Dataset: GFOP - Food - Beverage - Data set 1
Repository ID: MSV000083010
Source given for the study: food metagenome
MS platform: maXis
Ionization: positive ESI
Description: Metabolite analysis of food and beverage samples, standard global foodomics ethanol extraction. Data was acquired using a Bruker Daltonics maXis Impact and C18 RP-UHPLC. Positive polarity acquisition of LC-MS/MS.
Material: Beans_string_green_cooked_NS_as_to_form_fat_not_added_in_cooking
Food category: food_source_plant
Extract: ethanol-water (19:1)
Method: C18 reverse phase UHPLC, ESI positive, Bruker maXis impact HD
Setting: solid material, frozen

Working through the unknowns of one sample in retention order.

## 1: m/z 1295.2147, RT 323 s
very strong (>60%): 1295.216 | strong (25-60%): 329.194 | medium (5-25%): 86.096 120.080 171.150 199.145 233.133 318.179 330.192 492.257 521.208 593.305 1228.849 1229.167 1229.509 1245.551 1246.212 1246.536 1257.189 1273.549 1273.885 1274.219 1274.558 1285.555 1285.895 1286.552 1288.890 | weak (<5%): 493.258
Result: Low-mass fragments fit 171.150 C9H19N2O+, 86.096 C5H12N+. Possible markers: 86.096 (leucine or isoleucine immonium).

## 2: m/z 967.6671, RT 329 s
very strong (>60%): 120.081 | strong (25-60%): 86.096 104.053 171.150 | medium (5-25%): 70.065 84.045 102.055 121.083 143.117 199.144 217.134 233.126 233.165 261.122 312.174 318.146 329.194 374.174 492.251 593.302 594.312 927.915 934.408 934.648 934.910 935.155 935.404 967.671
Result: Low-mass fragments fit 120.081 C8H10N+, 102.055 C4H8NO2+, 86.096 C5H12N+, 70.065 C4H8N+. Possible markers: 120.081 (phenylalanine immonium), 86.096 (leucine or isoleucine immonium).

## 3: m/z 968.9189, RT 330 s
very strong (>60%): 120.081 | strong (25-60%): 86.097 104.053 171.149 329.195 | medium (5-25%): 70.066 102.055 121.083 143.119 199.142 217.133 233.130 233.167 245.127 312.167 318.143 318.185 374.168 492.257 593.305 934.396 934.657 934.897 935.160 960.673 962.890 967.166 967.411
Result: Low-mass fragments fit 171.149 C9H19N2O+, 120.081 C8H10N+. Possible markers: 120.081 (phenylalanine immonium).

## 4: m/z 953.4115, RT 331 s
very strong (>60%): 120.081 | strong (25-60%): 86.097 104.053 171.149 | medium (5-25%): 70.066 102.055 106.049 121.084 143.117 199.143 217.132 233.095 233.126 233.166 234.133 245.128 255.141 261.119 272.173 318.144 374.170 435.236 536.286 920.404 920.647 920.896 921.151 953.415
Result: Low-mass fragments fit 171.149 C9H19N2O+, 120.081 C8H10N+, 102.055 C4H8NO2+. Possible markers: 120.081 (phenylalanine immonium).

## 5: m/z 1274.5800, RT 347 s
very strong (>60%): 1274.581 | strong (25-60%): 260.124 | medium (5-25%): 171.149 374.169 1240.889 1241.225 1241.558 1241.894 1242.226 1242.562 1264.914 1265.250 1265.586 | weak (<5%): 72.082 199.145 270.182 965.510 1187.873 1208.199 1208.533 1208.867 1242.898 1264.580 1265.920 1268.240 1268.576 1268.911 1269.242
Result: Low-mass fragments fit 171.149 C9H19N2O+.

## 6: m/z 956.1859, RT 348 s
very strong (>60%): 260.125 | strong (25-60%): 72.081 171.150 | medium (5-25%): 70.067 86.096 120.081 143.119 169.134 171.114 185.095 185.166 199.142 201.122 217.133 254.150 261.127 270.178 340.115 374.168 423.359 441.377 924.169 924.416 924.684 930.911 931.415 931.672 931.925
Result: Low-mass fragments fit 169.134 C9H17N2O+, 143.119 C7H15N2O+, 120.081 C8H10N+, 86.096 C5H12N+. Possible markers: 86.096 (leucine or isoleucine immonium).

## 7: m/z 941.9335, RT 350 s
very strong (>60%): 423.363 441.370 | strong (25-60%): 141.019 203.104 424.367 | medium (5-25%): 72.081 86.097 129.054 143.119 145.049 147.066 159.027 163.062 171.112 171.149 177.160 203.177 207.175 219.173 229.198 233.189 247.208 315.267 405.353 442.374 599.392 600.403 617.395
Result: Low-mass fragments fit 171.149 C9H19N2O+, 147.066 C7H7N4+, 141.019 C6H5O4+, 86.097 C5H12N+.

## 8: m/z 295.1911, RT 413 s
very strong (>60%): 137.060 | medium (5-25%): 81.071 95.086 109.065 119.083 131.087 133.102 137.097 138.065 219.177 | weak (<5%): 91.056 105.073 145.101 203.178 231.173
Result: Likely formula C17H26O4 ([M+H]+, ion C17H27O4+).
Peak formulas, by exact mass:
81.071 C6H9+
95.086 C7H11+
109.065 C7H9O+
131.087 C10H11+
133.102 C10H13+
137.060 C8H9O2+
137.097 C9H13O+
145.101 C11H13+
